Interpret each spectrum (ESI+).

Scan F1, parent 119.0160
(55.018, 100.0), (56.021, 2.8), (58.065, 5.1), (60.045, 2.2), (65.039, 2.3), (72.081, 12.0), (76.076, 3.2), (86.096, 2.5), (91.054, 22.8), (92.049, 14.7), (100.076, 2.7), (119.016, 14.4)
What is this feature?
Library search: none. No formula scored well. By mass alone: 55.018 C3H3O+. Retention time: 22 s.

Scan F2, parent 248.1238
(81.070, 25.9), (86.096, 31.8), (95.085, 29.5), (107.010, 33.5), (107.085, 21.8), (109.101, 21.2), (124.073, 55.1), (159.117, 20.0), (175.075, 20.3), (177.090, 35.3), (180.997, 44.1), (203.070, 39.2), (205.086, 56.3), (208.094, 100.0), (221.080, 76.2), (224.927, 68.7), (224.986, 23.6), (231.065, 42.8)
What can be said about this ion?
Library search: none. No formula scored well. By mass alone: 159.117 C12H15+, 109.101 C8H13+, 107.085 C8H11+, 95.085 C7H11+, 86.096 C5H12N+, 81.070 C6H9+. Often a marker: 86.096 (leucine or isoleucine immonium); isomers are possible. Retention time: 41 s.

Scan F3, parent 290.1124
(81.070, 19.2) <C6H9+>, (95.085, 22.4) <C7H11+>, (123.080, 16.3) <C8H11O+>, (130.065, 27.1) <C9H8N+>, (134.060, 27.7) <C8H8NO+>, (139.050, 21.8) <C6H7N2O2+>, (145.061, 24.2) <C5H9N2O3+>, (146.060, 27.5) <C9H8NO+>, (157.061, 23.1) <C6H9N2O3+>, (157.076, 15.7) <C10H9N2+>, (203.070, 15.5) <C12H11O3+ (loss of C2H5N3O)>, (217.085, 19.4) <C13H13O3+ (loss of CH3N3O)>, (229.086, 21.1), (242.093, 24.9) <C13H12N3O2+ (loss of CH4O2)>, (245.080, 52.7), (272.103, 100.0) <C14H14N3O3+ (loss of H2O)>, (273.075, 35.7), (290.112, 38.7) <precursor>
What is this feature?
Likely O=C1NC(CO)C(=O)N2C1CC1(O)c3ccccc3NC21 or a close isomer (C14H15N3O4, [M+H]+). Retention time: 48 s.
Ranked candidates for C14H15N3O4 [M+H]+: 71% O=C1NC(CO)C(=O)N2C1CC1(O)c3ccccc3NC21 | 29% not listed

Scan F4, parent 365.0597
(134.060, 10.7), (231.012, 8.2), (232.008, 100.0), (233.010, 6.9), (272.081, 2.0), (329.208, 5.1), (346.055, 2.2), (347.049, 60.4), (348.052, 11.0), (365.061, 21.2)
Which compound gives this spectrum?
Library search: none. Formula candidates: C15H13N2O9+ (70% of fragment height). If right, neutral C15H12N2O9, [M+H]+. If C15H13N2O9+: assigned ions: 347.049 C15H11N2O8+, 232.008 C7H6NO8+, 231.012 C8H7O8+, 134.060 C8H8NO+. Losses from the precursor: H2O to 347.049. Retention time: 79 s.

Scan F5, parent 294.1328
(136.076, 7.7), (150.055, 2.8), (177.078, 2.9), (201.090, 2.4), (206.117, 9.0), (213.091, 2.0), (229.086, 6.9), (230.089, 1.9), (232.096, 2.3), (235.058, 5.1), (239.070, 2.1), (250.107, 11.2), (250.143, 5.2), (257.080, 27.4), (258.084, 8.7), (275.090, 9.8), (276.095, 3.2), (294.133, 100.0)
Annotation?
Best ion formula, uncertain: C15H20NO5+. Retention time: 121 s.

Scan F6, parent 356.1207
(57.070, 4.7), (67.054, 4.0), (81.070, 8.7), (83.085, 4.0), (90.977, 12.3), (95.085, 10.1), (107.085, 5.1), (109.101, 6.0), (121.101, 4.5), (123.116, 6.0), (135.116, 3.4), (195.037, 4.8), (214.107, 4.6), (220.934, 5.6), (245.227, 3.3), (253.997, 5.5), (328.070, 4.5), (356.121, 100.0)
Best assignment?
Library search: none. No formula scored well. By mass alone: 135.116 C10H15+, 123.116 C9H15+, 121.101 C9H13+, 109.101 C8H13+, 107.085 C8H11+, 95.085 C7H11+, 83.085 C6H11+, 81.070 C6H9+, 67.054 C5H7+, 57.070 C4H9+. Retention time: 131 s.

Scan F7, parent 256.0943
(55.055, 3.7), (57.070, 8.9) <C4H9+>, (69.070, 5.8) <C5H9+>, (71.086, 3.5), (81.070, 8.3) <C6H9+>, (83.085, 6.1) <C6H11+>, (95.085, 5.7) <C7H11+>, (97.101, 3.7), (109.101, 3.7), (121.101, 3.6), (123.117, 6.5), (136.062, 4.6), (143.094, 4.5), (163.072, 22.0) <C8H12NaO2+ (loss of C5H3NO)>, (193.138, 4.1), (202.107, 3.7), (215.068, 100.0) <C11H12NaO3+ (loss of C2H3N)>, (216.071, 4.7)
What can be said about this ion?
Likely formula C13H15NO3 ([M+Na]+, ion C13H15NNaO3+). Another ion of the same compound would help confirm this. Retention time: 135 s.

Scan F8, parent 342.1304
(70.065, 9.2) <C4H8N+>, (86.096, 32.3) <C5H12N+>, (109.101, 5.5) <C8H13+>, (116.070, 24.3) <C5H10NO2+>, (199.180, 16.1), (213.066, 11.1), (227.176, 5.0), (228.135, 14.4) <C13H19NNaO+>, (240.136, 50.5) <C14H19NNaO+>, (270.146, 81.7) <C15H21NNaO2+ (loss of C2O3)>, (271.149, 5.4), (278.049, 24.8), (298.141, 100.0) <C16H21NNaO3+ (loss of CO2)>, (299.144, 8.6), (301.068, 2.7), (319.077, 10.0), (325.119, 7.8), (342.130, 12.1) <precursor>
Which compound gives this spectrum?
Best ion formula, uncertain: C17H21NNaO5+. Retention time: 160 s.

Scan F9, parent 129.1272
(55.054, 13.1) <C4H7+ (loss of C4H10O)>, (57.070, 3.1), (59.049, 92.1) <C3H7O+ (loss of C5H10)>, (60.045, 9.0), (60.053, 3.2), (69.070, 42.1) <C5H9+ (loss of C3H8O)>, (71.085, 2.6), (83.049, 4.0), (83.085, 10.9) <C6H11+ (loss of C2H6O)>, (84.044, 18.9), (84.081, 4.2), (97.008, 13.4), (101.060, 100.0), (102.063, 5.3), (111.044, 2.8), (111.080, 2.0), (120.023, 4.9)
Which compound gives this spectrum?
Likely formula C8H16O ([M+H]+, ion C8H17O+). Retention time: 174 s.
Ranked candidates for C8H16O [M+H]+: 5% 4-octanone, CCCCC(=O)CCC | 4% 3-methylhept-1-en-3-ol, C=CC(C)(O)CCCC | 4% 4-ethylhex-5-en-3-ol, C=CC(CC)C(O)CC (in silico) | 87% not listed

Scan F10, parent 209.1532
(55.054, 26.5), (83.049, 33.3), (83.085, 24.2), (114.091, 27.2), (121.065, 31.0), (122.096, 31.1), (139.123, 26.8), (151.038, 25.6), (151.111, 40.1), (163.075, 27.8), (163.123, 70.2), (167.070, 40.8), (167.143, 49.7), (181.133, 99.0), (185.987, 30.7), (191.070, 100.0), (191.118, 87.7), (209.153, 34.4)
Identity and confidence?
Best ion formula, uncertain: C13H21O2+. Much of the strong signal is not assigned to this ion. Retention time: 186 s.

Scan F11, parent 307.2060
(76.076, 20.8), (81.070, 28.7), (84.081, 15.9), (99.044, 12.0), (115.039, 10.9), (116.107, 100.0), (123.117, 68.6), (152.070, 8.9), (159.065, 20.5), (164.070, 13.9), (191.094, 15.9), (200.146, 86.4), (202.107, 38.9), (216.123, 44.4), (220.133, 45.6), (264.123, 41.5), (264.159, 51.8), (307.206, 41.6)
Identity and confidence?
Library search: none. No formula scored well. By mass alone: 123.117 C9H15+, 116.107 C6H14NO+, 99.044 C5H7O2+, 84.081 C5H10N+, 81.070 C6H9+, 76.076 C3H10NO+. Often a marker: 84.081 (lysine or pipecolate immonium); isomers are possible. Retention time: 186 s.

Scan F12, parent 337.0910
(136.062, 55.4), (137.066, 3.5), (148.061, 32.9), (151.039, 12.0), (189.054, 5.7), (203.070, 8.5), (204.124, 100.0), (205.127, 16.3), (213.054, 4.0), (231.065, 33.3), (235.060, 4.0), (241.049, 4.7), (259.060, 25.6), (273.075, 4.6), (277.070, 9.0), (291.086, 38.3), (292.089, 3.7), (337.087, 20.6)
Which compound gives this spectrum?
Best ion formula, uncertain: C16H17O8+. Much of the strong signal is not assigned to this ion. Retention time: 187 s.

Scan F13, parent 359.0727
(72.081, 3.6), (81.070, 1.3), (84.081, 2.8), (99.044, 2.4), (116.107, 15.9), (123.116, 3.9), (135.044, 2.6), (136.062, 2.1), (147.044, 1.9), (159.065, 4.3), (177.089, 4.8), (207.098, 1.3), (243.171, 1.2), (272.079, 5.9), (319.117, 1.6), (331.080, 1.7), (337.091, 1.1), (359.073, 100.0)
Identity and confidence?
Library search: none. No formula scored well. By mass alone: 123.116 C9H15+, 116.107 C6H14NO+, 99.044 C5H7O2+, 84.081 C5H10N+, 81.070 C6H9+, 72.081 C4H10N+. Often a marker: 84.081 (lysine or pipecolate immonium); isomers are possible. Retention time: 189 s.

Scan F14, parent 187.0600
(55.054, 20.9) <C4H7+>, (57.070, 32.9) <C4H9+>, (81.070, 4.5) <C6H9+>, (83.049, 100.0) <C5H7O+>, (85.028, 16.0) <C4H5O2+>, (85.065, 4.1) <C5H9O+>, (88.021, 3.6), (95.085, 2.6), (102.055, 27.3), (102.091, 31.5), (103.094, 2.6), (123.080, 4.9), (123.117, 2.8), (125.023, 2.8), (144.021, 2.4), (146.060, 5.0), (169.049, 64.1) <C8H9O4+ (loss of H2O)>, (187.060, 93.5) <precursor>
Annotation?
Likely formula C8H10O5 ([M+H]+, ion C8H11O5+). Retention time: 195 s.
Ranked candidates for C8H10O5 [M+H]+: 5% (2-oxo-1,3-dioxolan-4-yl) 2-methylbut-2-enoate, CC=C(C)C(=O)OC1COC(=O)O1 | 5% 2-(2-methoxyethenyl)-2-methyl-1,3-dioxane-4,6-dione, COC=CC1(C)OC(=O)CC(=O)O1 | 3% 4-(4,6-dioxo-1,3-dioxan-2-yl)butanal, O=CCCCC1OC(=O)CC(=O)O1 | 87% not listed

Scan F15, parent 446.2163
(244.133, 9.8) <C15H18NO2+>, (246.148, 5.0) <C15H20NO2+>, (260.164, 2.4), (272.164, 10.0) <C17H22NO2+>, (273.172, 100.0) <C17H23NO2+•>, (274.143, 7.9) <C16H20NO3+>, (274.176, 12.2), (289.166, 9.1), (290.173, 3.0), (306.169, 85.2) <C17H24NO4+>, (307.172, 9.9), (314.102, 7.4) <C17H16NO5+>, (356.221, 3.0), (384.216, 34.6) <C23H30NO4+ (loss of CH2O3)>, (385.219, 5.1), (390.153, 4.6) <C20H24NO7+ (loss of C4H8)>, (402.227, 7.0) <C23H32NO5+ (loss of CO2)>, (446.216, 94.8) <precursor>
Identity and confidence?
Best ion formula, uncertain: C24H32NO7+. Another ion of the same compound would help confirm this. Retention time: 199 s.

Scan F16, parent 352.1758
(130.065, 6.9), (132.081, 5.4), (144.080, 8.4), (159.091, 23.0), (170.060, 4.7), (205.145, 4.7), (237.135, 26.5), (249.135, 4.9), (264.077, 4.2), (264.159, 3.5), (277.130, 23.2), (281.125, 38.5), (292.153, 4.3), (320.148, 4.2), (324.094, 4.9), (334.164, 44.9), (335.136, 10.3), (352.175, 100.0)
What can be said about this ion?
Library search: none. Formula candidates: C18H26NO6+ (82% of fragment height). If right, neutral C18H25NO6, [M+H]+. If C18H26NO6+: main product ions: 334.164 C18H24NO5+, 320.148 C17H22NO5+, 292.153 C16H22NO4+, 264.159 C15H22NO3+, 170.060 C11H8NO+, 144.080 C10H10N+, 132.081 C9H10N+, 130.065 C9H8N+. Losses from the precursor: H2O to 334.164. Retention time: 207 s.

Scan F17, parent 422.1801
(252.054, 3.1), (260.163, 1.4), (261.167, 4.1), (270.065, 1.0), (272.163, 3.1) <C17H22NO2+>, (273.172, 16.5) <C17H23NO2+•>, (274.176, 2.3), (318.169, 3.3) <C18H24NO4+>, (332.185, 50.9) <C19H26NO4+ (loss of C2H2O4)>, (333.188, 6.7), (359.202, 1.1), (362.158, 2.1) <C19H24NO6+ (loss of C2H4O2)>, (377.214, 3.7), (378.219, 1.0), (403.230, 4.2), (404.170, 3.3) <C21H26NO7+ (loss of H2O)>, (404.233, 1.1), (422.180, 100.0) <precursor>
Identity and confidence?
Best ion formula, uncertain: C21H28NO8+. Retention time: 207 s.

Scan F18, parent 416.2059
(123.118, 4.2), (216.123, 9.5) <C10H18NO4+>, (233.080, 2.3) <C13H13O4+>, (260.164, 4.6) <C16H22NO2+>, (288.158, 5.4) <C17H22NO3+>, (302.163, 2.4), (306.169, 9.3) <C17H24NO4+>, (312.161, 2.9), (312.196, 2.7) <C20H26NO2+>, (330.206, 4.2) <C20H28NO3+ (loss of C3H2O3)>, (332.149, 2.3) <C18H22NO5+ (loss of C5H8O)>, (356.185, 24.2) <C21H26NO4+ (loss of C2H4O2)>, (357.189, 5.5), (360.143, 3.4) <C19H22NO6+ (loss of C4H8)>, (374.195, 55.5) <C21H28NO5+ (loss of C2H2O)>, (375.198, 9.1), (398.196, 3.1) <C23H28NO5+ (loss of H2O)>, (416.205, 100.0) <precursor>
Which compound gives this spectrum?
[M+H]+ of C23H29NO6; a weak lead is Protostemotinine, COC1=C(C)C(=O)OC12C(=O)C(C)=C1CCCCN3C(C4CC(C)C(=O)O4)CCC132 or something close to it. Retention time: 209 s.
Ranked candidates for C23H29NO6 [M+H]+: 45% Protostemotinine, COC1=C(C)C(=O)OC12C(=O)C(C)=C1CCCCN3C(C4CC(C)C(=O)O4)CCC132 | 7% COCCC=CC12C3CC4C5C(C)C(=C6OC(=O)C(C)=C6OC)OC5(O3)C1CCN42 | 5% CCCCC12C3CC4C5C(C)C(=C6OC(=O)C(C)=C6OC(C)=O)OC5(O3)C1CCN42 (in silico) | 43% not listed

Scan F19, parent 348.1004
(132.044, 68.1) <C8H6NO+>, (136.062, 22.0), (139.050, 13.2) <C6H7N2O2+>, (141.065, 17.2) <C6H9N2O2+>, (146.060, 14.5) <C9H8NO+>, (163.072, 31.6), (169.060, 100.0) <C7H9N2O3+>, (185.038, 39.6), (217.064, 30.9) <C8H13N2O3S+>, (239.064, 15.0) <C14H11N2S+>, (257.074, 41.3) <C14H13N2OS+ (loss of C2H5NO3)>, (267.059, 31.2) <C15H11N2OS+ (loss of CH7NO3)>, (272.103, 22.4) <C14H14N3O3+ (loss of C2H4OS)>, (282.087, 14.4) <C15H12N3O3+ (loss of CH6OS)>, (285.070, 19.9) <C15H13N2O2S+ (loss of CH5NO2)>, (300.100, 15.5), (303.080, 47.3) <C15H15N2O3S+ (loss of CH3NO)>, (318.087, 12.8)
What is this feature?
Likely formula C16H17N3O4S ([M+H]+, ion C16H18N3O4S+). Retention time: 210 s.

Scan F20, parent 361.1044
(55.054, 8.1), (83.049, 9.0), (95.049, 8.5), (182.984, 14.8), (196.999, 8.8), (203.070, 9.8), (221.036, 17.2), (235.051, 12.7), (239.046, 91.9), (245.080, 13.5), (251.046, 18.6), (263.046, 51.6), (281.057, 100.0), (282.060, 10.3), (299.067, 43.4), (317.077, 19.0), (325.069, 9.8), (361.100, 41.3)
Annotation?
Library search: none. No formula scored well. By mass alone: 95.049 C6H7O+, 83.049 C5H7O+, 55.054 C4H7+. Retention time: 210 s.

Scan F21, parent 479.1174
(85.028, 9.5) <C4H5O2+>, (97.028, 2.9), (127.039, 2.4), (302.041, 3.3), (314.174, 7.1), (317.065, 100.0) <C16H13O7+>, (318.068, 10.4), (374.195, 7.7), (375.199, 2.3), (416.206, 4.0), (434.216, 13.0), (435.220, 4.6)
Identity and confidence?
Best ion formula, uncertain: C22H23O12+. Another ion of the same compound would help confirm this. Retention time: 211 s.

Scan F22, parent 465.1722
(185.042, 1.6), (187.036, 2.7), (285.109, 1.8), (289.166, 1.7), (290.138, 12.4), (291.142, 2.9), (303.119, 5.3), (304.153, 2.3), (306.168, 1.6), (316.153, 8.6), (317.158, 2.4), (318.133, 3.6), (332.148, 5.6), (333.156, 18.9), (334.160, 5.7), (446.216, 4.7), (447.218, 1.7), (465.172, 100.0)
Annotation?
Best ion formula, uncertain: C21H30NaO10+. Another ion of the same compound would help confirm this. Retention time: 213 s.

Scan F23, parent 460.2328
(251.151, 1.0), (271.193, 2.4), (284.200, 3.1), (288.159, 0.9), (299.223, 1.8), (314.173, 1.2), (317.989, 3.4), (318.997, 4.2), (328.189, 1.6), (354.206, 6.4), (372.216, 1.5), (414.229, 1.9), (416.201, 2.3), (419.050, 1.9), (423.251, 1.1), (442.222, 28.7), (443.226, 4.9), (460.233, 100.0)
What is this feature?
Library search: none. Formula candidates: C25H34NO7+ (62% of fragment height). If right, neutral C25H33NO7, [M+H]+. If C25H34NO7+: fragment formulas: 442.222 C25H32NO6+, 372.216 C22H30NO4+, 354.206 C22H28NO3+, 328.189 C20H26NO3+, 284.200 C19H26NO+. Losses from the precursor: H2O to 442.222, C6H8O6 to 284.200. Retention time: 215 s.

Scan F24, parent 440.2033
(196.073, 2.5), (248.141, 4.1) <C16H19NNa+>, (251.127, 2.3), (265.107, 5.4) <C14H17O5+>, (266.151, 2.7), (294.146, 5.7) <C17H21NNaO2+>, (322.177, 51.8) <C19H25NNaO2+>, (323.148, 12.0) <C17H23O6+>, (323.181, 7.8), (340.090, 4.1), (352.188, 32.4) <C20H27NNaO3+ (loss of C3H4O3)>, (353.192, 6.0), (364.152, 2.1), (366.203, 100.0) <C21H29NNaO3+ (loss of C2H2O3)>, (367.206, 14.7), (380.148, 5.5), (396.215, 2.4)
Annotation?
Best ion formula, uncertain: C23H31NNaO6+. Retention time: 216 s.

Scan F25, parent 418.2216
(143.001, 2.5), (161.012, 3.6), (167.070, 3.5) <C9H11O3+>, (231.065, 4.3) <C13H11O4+>, (253.049, 3.8), (260.164, 69.0) <C16H22NO2+>, (261.167, 7.5), (271.060, 2.4), (293.033, 2.0), (305.162, 4.1), (306.169, 3.0) <C17H24NO4+>, (317.989, 2.6), (318.997, 2.9), (319.117, 22.0) <C17H19O6+ (loss of C6H13N)>, (333.064, 4.8), (358.200, 3.2) <C21H28NO4+ (loss of C2H4O2)>, (374.195, 6.6) <C21H28NO5+ (loss of C2H4O)>, (418.222, 100.0) <precursor>
Identity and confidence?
Best ion formula, uncertain: C23H32NO6+. Retention time: 220 s.

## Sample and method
Organism: Alternaria
MS platform: Q Exactive
This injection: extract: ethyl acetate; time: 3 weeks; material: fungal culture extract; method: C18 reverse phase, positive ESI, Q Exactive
Project: Chemical and Genetic Fungal Diversity
